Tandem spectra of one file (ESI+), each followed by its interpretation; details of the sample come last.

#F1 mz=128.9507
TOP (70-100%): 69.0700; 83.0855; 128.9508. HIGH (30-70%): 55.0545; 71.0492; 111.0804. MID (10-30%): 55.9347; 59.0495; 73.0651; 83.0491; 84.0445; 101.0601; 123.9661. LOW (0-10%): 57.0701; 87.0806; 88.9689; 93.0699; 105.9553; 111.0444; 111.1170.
Best ion formula, uncertain: C2H3Cl2O2+. The call may need more than this one scan. Some main peaks are unassigned, so the spectrum may be mixed. RT = 14.0 min

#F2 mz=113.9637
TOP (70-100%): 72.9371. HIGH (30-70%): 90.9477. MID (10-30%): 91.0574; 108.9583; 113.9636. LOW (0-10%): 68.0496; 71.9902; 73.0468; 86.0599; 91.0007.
Likely iron adduct ion: FeC2H4NO+. (p = 0.97). RT = 14.1 min

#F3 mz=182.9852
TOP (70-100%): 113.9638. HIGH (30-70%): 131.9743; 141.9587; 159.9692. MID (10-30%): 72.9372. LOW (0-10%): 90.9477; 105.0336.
Likely inorganic or metal-containing ion. (p = 0.80). RT = 14.3 min

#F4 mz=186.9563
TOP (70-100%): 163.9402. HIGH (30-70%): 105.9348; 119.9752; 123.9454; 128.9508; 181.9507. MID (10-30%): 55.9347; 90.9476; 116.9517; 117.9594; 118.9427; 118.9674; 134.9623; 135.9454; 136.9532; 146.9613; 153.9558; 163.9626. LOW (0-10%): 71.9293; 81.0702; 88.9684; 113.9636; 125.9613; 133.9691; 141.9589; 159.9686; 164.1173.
Likely inorganic or metal-containing ion. (p = 0.80). RT = 14.3 min

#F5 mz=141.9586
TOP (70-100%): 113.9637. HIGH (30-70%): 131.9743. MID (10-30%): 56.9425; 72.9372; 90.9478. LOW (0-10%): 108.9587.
Likely inorganic or metal-containing ion. (p = 0.80). RT = 14.3 min

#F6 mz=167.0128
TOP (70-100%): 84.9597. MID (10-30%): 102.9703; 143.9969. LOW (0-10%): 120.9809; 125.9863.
Likely inorganic or metal-containing ion. (p = 0.80). RT = 14.0 min

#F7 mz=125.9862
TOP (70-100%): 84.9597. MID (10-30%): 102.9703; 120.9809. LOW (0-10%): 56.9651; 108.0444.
Likely calcium adduct ion: CaC3H4NO2+. (p = 0.65). RT = 14.2 min

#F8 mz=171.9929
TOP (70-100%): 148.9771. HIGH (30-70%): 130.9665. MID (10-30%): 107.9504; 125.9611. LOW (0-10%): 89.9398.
Likely inorganic or metal-containing ion. (p = 0.80). RT = 14.0 min

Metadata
Organism: Arabidopsis thaliana
MS platform: Q Exactive
Study design: Kava (Piper methysticum) styrylpyrone synthases SPS1 and SPS2 and chalcone synthase CHS were expressed in the Arabidopsis thaliana tt4-2 mutant background. Metabolite profiles of independent transgenic lines are compared with the tt4-2 mutant and wild-type Columbia.
Genotype: wild type (Columbia)
Study: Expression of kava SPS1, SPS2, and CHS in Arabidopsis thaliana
Tags: kava, Piper methysticum
MassIVE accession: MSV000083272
